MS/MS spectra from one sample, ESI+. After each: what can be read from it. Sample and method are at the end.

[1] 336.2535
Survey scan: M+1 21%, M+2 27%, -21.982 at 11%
80.949|45
86.061|61 <C4H8NO+>
89.060|45
118.087|64 <C5H12NO2+>
151.097|47
219.175|999 <C15H23O+>
Ion formula probably C20H34NO3+. The call may need more than this one scan. (p = 0.73). Retention 57 s. Energy setting: 27.5.

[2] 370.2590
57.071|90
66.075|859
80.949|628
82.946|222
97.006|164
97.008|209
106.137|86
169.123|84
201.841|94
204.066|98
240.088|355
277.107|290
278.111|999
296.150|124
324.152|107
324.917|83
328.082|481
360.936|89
By mass alone: 169.123 C10H17O2+, 57.071 C4H9+. Formula: undetermined. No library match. The spectrum may be mixed. Retention 73 s. Energy setting: 27.5.

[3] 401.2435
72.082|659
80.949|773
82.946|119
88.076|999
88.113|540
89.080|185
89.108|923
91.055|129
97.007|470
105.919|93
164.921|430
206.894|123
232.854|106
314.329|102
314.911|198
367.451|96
By mass alone: 91.055 C7H7+, 89.108 C4H13N2+, 88.113 C5H14N+, 88.076 C4H10NO+, 72.082 C4H10N+. Formula: undetermined. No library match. Retention 100 s. Energy setting: 27.5.

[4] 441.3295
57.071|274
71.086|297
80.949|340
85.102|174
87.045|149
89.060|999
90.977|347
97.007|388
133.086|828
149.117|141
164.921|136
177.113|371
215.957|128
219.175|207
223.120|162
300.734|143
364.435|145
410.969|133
By mass alone: 149.117 C7H17O3+, 89.060 C4H9O2+, 87.045 C4H7O2+, 85.102 C6H13+, 71.086 C5H11+, 57.071 C4H9+. Formula: undetermined. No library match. Retention 101 s. Energy setting: 27.5.

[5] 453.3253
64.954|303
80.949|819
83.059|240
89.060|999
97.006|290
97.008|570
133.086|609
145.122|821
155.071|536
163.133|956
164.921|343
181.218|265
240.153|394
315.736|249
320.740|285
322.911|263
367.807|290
Composition C22H46NO8+; not identified further. The selected precursor is its M+1 isotope peak. Retention 103 s. Energy setting: 27.5.

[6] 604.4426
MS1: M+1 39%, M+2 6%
57.071|46 <C4H9+>
59.050|71 <C3H7O+>
65.900|293
65.902|131
71.086|131 <C5H11+>
85.102|69 <C6H13+>
87.045|999 <C4H7O2+>
89.060|92
97.008|133
131.071|243 <C6H11O3+>
133.086|91
135.081|89 <C9H11O+>
175.097|109 <C8H15O4+>
179.107|60 <C11H15O2+>
216.923|57
219.123|43 <C10H19O5+>
374.713|45
Tentatively CCCCCCCCCc1ccc(OCCOCCOCCOCCOCCOCCOCCOCCOC)cc1 (C32H58O9, [M+NH4]+). (p = 0.51). Retention 180 s. Energy setting: 27.5.
Possible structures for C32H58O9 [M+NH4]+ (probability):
  CCCCCCCCCc1ccc(OCCOCCOCCOCCOCCOCCOCCOCCOC)cc1, p=0.51
  something else, p=0.49

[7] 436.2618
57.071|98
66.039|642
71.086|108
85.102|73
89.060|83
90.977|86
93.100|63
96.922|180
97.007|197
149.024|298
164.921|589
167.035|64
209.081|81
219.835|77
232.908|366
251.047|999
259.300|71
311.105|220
By mass alone: 89.060 C4H9O2+, 85.102 C6H13+, 71.086 C5H11+, 57.071 C4H9+. Formula: undetermined. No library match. The spectrum may be mixed. Retention 227 s. Energy setting: 27.5.

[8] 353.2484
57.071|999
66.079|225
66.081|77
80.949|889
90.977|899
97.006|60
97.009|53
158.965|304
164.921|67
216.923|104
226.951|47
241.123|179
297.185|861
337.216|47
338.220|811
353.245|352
Losses from the precursor: C4H8 to 297.185. By mass alone: 57.071 C4H9+. Formula: undetermined. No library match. The spectrum may be mixed. Retention 284 s. Energy setting: 27.5.

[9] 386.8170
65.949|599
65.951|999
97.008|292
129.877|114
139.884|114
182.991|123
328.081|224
Reads as inorganic or metal-containing ion. (p = 0.65). Retention 335 s. Energy setting: 27.5.

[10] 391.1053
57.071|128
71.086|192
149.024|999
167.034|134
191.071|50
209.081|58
Formula candidates: C16H23O9S+ (score 0.61, explains 100%). The first would be C16H22O9S as [M+H]+. Under C16H23O9S+: fragment formulas: 209.081 C11H13O4+, 191.071 C11H11O3+, 167.034 C8H7O4+, 149.024 C8H5O3+, 71.086 C5H11+, 57.071 C4H9+. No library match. The spectrum may be mixed. Retention 336 s. Energy setting: 27.5.

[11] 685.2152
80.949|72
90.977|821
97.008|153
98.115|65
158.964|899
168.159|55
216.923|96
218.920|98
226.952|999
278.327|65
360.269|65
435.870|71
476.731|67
Formula: undetermined. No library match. Retention 337 s. Energy setting: 27.5.

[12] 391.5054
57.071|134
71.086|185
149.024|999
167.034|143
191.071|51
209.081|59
By mass alone: 71.086 C5H11+, 57.071 C4H9+. Formula: undetermined. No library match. The spectrum may be mixed. Retention 338 s. Energy setting: 27.5.

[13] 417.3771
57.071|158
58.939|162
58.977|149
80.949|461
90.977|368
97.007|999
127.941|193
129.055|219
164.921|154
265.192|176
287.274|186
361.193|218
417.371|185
Ion formula probably C24H50NO4+. The selected precursor is its M+1 isotope peak. Retention 340 s. Energy setting: 27.5.

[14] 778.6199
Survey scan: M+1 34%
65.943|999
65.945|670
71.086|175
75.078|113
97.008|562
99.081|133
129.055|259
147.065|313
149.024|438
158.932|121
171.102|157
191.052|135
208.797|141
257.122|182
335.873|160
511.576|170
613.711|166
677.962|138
Ion formula probably C46H84NO8+. This ion alone may not settle the call. Much of the strong signal is not assigned to this ion. Retention 346 s. Energy setting: 27.5.

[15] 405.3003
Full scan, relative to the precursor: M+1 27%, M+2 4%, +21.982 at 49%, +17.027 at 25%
57.071|563 <C4H9+>
71.086|999 <C5H11+>
85.102|285 <C6H13+>
149.024|319 <C8H5O3+>
191.071|46 <C11H11O3+>
209.081|65 <C11H13O4+>
Ion C25H41O4+, likely [M+H]+ of C25H40O4; structure open. Class: Benzene and substituted derivatives. (p = 0.95). Retention 350 s. Energy setting: 27.5.
Possible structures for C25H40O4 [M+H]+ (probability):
  1-O-heptyl 2-O-(8-methylnonyl) benzene-1,2-dicarboxylate, CCCCCCCOC(=O)c1ccccc1C(=O)OCCCCCCCC(C)C, p=0.20
  CC(C)CCCCCCCOC(=O)c1ccccc1C(=O)OCCCCC(C)C (in silico), p=0.10
  CC(C)CCCCCCOC(=O)c1ccccc1C(=O)OCCCCCC(C)C, p=0.05
  CCCCCCCCCCOC(=O)c1ccccc1C(=O)OC(C(C)C)C(C)C, p=0.04
  something else, p=0.61

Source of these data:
Sample origin: Homo sapiens
Acquired on: Thermo Q Exactive Orbitrap
Method: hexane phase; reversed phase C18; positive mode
Treatment: adipogenic differentiation cocktail
Extract: hexane phase
Time: day 12
Material: Adipocyte spheroids
Strain: TERT-hWA
Dataset: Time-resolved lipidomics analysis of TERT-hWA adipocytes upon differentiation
